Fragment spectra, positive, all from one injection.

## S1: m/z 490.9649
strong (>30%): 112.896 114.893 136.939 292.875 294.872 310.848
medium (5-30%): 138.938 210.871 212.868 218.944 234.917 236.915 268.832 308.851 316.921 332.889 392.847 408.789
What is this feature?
Likely inorganic or metal-containing ion. Retention 0.4 min.

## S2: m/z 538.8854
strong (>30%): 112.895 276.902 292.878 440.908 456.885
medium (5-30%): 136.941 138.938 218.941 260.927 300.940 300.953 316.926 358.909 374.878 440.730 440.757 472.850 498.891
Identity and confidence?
Likely inorganic or metal-containing ion. Retention 0.4 min.

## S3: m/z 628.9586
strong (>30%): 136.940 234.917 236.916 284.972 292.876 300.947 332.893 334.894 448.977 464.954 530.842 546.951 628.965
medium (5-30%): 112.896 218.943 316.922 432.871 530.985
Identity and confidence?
Likely inorganic or metal-containing ion. Retention 0.4 min.

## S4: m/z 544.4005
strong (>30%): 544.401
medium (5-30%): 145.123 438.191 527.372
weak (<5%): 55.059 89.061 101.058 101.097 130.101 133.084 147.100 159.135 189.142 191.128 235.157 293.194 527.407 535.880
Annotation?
Ion formula probably C26H58NO10+. This spectrum alone may not be enough to confirm it. Retention 0.6 min.

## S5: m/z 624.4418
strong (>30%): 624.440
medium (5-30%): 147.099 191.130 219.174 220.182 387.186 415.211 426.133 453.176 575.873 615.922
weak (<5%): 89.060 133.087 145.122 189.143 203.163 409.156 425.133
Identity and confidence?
Small ions: 89.060 C4H9O2+. Often a marker: 89.060 (polyethylene glycol unit); isomers are possible. Retention 0.6 min.

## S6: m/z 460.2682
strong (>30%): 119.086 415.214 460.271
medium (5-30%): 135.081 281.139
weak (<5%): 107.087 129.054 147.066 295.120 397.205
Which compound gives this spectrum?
Ion formula probably C26H38NO6+. Retention 0.6 min.
Annotated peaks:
119.086 = C9H11+
135.081 = C9H11O+
281.139 = C15H21O5+ loss of C11H17NO
415.214 = C24H31O6+ loss of C2H7N
460.271 = precursor

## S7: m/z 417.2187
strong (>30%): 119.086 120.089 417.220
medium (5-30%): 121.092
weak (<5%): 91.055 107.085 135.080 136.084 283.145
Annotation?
Small ions: 119.086 C9H11+. Formula candidates: C26H29N2O3+ (82% of fragment height). Retention 0.7 min.

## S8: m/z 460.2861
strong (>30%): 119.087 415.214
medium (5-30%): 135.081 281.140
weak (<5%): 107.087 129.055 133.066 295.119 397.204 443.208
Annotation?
Small ions: 119.087 C9H11+. Formula candidates: C30H38NO3+ (87% of fragment height). Retention 0.8 min.

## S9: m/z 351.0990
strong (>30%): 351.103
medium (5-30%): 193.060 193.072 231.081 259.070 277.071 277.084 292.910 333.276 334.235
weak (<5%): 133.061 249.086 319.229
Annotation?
Composition C19H20KO4+; not identified further. This ion alone may not settle the call. Retention 1.1 min.

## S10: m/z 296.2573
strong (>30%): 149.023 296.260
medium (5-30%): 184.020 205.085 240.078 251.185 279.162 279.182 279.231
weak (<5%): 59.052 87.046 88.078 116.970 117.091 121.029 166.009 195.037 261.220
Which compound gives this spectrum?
Ion formula probably C18H34NO2+. This scan alone may not settle the call. Retention 1.5 min.

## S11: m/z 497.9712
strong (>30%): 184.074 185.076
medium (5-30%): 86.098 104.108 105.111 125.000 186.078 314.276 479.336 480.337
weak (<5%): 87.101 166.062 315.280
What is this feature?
Small ions: 104.108 C5H14NO+, 86.098 C5H12N+. Often a marker: 104.108 (choline); isomers are possible. Retention 1.7 min.

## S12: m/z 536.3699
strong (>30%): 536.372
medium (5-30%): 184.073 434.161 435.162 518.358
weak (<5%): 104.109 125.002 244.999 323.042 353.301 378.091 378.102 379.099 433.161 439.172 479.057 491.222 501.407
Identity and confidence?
Probably LPC 19:1, C27H54NO7P, as [M+H]+. Retention 2.2 min.

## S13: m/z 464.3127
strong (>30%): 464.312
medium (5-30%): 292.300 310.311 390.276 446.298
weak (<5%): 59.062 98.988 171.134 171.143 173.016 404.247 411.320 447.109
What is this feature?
Composition C23H47NO6P+; not identified further. Likely class: Glycerophospholipids. This scan alone may not settle the call. Retention 2.2 min.
Annotated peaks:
292.300 = C20H38N+ loss of C3H9O6P
310.311 = C20H40NO+ loss of C3H7O5P
390.276 = C20H41NO4P+ loss of C3H6O2
464.312 = precursor

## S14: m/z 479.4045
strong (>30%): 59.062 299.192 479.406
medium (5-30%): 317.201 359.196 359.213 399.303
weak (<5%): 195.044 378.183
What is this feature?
Composition C25H55N2O6+; not identified further. This ion alone may not settle the call. Retention 2.2 min.

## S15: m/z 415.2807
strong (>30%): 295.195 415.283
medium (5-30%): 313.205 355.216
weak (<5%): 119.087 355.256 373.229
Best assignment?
Ion formula probably C21H44KO5+. This ion alone may not settle the call. Much of the strong signal is not assigned to this ion. Retention 2.3 min.

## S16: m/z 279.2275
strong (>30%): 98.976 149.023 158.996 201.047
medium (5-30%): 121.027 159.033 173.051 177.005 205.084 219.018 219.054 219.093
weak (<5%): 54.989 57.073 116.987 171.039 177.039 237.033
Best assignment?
Ion formula probably C16H32NaO2+. This ion alone may not settle the call. Much of the strong signal is not assigned to this ion. Retention 2.3 min.

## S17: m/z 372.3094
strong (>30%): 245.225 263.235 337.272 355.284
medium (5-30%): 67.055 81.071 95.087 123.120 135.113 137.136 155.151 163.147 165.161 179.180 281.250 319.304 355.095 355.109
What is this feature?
Probably MG 18:2, C21H38O4, as [M+NH4]+. This scan alone may not settle the call. Retention 2.4 min.
Annotated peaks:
67.055 = C5H7+
81.071 = C6H9+
179.180 = C13H23+ loss of C8H19NO4
263.235 = C18H31O+ loss of C3H11NO3
281.250 = C18H33O2+ loss of C3H9NO2
337.272 = C21H37O3+ loss of H2O + NH3
355.284 = C21H39O4+ loss of NH3

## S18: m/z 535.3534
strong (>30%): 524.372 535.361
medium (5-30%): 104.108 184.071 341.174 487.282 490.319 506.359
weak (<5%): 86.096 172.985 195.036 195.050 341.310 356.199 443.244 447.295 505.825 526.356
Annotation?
Small ions: 104.108 C5H14NO+, 86.096 C5H12N+. Often a marker: 104.108 (choline); isomers are possible. Retention 2.5 min.

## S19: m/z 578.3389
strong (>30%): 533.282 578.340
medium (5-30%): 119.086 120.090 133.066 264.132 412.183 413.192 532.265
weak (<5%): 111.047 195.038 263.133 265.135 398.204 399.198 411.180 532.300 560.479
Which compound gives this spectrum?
Precursor loses C2H7N to 533.282. Small ions: 119.086 C9H11+. Retention 2.9 min.

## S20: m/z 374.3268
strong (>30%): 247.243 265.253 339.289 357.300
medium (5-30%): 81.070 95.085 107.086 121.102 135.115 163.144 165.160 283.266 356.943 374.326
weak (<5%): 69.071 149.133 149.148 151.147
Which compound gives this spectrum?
Probably MG 18:1, C21H40O4, as [M+NH4]+. Retention 3.1 min.
Annotated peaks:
69.071 = C5H9+
81.070 = C6H9+
95.085 = C7H11+
107.086 = C8H11+
121.102 = C9H13+
149.133 = C11H17+
247.243 = C18H31+ loss of C3H13NO4
265.253 = C18H33O+ loss of C3H11NO3
339.289 = C21H39O3+ loss of H2O + NH3
357.300 = C21H41O4+ loss of NH3
374.326 = precursor

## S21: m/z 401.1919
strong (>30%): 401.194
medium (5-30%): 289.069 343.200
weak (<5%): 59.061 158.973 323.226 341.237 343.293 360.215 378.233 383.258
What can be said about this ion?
Ion formula probably C21H30NaO6+. Retention 3.3 min.

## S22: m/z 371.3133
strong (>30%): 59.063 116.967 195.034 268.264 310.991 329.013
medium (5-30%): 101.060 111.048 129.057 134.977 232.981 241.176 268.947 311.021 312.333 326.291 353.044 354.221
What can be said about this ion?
Ion formula probably C22H43O4+. This spectrum alone may not be enough to confirm it. Much of the strong signal is not assigned to this ion. Retention 3.8 min.

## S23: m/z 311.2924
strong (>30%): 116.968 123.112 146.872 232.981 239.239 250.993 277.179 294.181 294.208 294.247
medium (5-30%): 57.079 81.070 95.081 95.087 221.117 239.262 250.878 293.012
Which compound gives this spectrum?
Small ions: 95.087 C7H11+, 81.070 C6H9+. Retention 4.0 min.

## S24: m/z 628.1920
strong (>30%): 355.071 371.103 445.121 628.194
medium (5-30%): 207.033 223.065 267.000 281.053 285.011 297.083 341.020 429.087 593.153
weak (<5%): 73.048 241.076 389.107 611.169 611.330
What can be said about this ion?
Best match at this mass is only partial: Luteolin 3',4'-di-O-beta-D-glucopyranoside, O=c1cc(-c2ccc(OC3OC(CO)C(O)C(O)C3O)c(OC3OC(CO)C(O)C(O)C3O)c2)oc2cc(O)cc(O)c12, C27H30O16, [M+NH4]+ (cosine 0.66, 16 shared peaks). Retention 4.0 min.

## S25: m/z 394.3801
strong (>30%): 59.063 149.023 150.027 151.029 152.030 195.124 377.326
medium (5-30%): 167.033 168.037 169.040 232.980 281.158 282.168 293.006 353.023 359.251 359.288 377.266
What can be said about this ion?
Unassigned. Retention 4.1 min.

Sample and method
Species: Homo sapiens
Study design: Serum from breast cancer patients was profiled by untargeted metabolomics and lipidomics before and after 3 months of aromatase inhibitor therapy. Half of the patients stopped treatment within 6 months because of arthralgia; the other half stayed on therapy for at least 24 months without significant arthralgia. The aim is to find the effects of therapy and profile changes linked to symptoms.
Run details: clinical group: no significant arthralgia, stayed on therapy; time: baseline; method: positive mode; material: serum; treatment: before aromatase inhibitor therapy
Data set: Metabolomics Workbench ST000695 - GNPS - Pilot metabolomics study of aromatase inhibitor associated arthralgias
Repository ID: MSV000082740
